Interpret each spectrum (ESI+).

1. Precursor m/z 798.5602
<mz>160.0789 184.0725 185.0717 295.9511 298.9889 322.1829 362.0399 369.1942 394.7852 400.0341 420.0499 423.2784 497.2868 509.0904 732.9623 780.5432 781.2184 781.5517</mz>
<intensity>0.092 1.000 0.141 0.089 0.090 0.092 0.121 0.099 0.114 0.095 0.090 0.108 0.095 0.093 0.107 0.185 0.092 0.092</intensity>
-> C44H81NO9P+; most likely C44H80NO9P as [M+H]+. No structure assigned. Class: Glycerophospholipids. Retention 700 s.

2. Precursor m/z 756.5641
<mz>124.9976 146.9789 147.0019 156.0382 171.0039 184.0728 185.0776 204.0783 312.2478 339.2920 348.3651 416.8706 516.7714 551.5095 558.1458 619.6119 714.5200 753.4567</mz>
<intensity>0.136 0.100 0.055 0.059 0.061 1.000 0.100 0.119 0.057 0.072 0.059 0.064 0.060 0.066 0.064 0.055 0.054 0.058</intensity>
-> Tentative composition C41H79N3O7P+. Retention 753 s.

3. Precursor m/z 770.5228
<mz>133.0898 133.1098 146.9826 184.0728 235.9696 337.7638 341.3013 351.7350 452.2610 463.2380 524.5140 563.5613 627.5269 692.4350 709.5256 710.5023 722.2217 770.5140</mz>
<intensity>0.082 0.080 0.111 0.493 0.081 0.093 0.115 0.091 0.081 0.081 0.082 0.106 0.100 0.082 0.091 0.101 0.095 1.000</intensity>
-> Neutral losses: C2H4O2 to 710.5023. Retention 802 s.

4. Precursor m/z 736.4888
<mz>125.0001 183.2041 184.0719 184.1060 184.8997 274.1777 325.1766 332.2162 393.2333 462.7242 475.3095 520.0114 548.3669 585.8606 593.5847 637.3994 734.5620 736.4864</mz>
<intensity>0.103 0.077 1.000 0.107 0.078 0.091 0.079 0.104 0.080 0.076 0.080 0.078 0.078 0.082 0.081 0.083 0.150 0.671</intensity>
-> Tentative composition C41H71NO8P+. Class: Glycerophospholipids. Retention 799 s.

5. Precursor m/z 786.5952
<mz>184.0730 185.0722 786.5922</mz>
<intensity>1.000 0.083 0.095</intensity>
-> Tentative composition C44H85NO8P+. Class: Glycerophospholipids. Retention 760 s.

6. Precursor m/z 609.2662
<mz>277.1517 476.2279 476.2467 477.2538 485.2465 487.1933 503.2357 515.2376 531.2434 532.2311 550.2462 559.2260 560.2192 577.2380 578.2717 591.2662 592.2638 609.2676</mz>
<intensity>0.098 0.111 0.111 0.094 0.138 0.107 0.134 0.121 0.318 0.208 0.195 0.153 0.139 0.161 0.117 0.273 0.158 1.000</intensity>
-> Neutral losses: CH4O to 577.2380. Retention 631 s.

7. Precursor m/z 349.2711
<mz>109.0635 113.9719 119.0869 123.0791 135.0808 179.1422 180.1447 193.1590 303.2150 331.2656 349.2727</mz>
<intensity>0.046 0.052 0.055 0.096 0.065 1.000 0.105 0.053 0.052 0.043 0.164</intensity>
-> Ion formula C22H37O3+; adduct and structure open. A better scan would help confirm this. Retention 661 s.
Candidates, with the chance of each: CCCC=Cc1oc(CCCCCCCCCCC(=O)O)c(C)c1C as [M+H]+ 18% | 12,15-Epoxy-13,14-dimethyleicosa-10,12,14-trienoic acid, CCCCCc1oc(C=CCCCCCCCCC(=O)O)c(C)c1C as [M+H]+ 8% | Amphidinin A, C=C(C)CC=CC1OC(C)(CC(=C)C(C)CC(O)CC(O)CO)CC1C as [M+H-H2O]+ 4% | C=C(C)CC=CC1OC(C)(CC(=C)C(C)CC=CC(O)CO)CC1C as [M+H]+ (in silico) 3% | not listed 67%

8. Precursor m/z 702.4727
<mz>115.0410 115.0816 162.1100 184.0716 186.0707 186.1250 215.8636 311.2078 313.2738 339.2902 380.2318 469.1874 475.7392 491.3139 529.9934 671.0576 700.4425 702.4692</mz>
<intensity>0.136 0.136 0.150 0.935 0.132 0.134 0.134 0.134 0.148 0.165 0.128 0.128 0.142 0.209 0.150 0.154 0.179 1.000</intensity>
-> Tentative composition C37H69NO9P+. A better scan would help confirm this. Retention 789 s.

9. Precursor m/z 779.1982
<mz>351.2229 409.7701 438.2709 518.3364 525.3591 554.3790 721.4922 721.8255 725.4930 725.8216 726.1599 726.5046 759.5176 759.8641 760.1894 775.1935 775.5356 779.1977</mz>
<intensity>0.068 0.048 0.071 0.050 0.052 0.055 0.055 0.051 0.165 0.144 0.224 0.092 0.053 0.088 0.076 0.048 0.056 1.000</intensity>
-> Tentative composition C33H40NaO20+. Retention 880 s.

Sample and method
Species named by the depositors: Mus musculus
Acquired on: maXis
Preparation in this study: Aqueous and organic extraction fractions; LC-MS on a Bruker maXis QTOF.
Material: chow diet
Extract: aqueous
Project: Mouse dataset
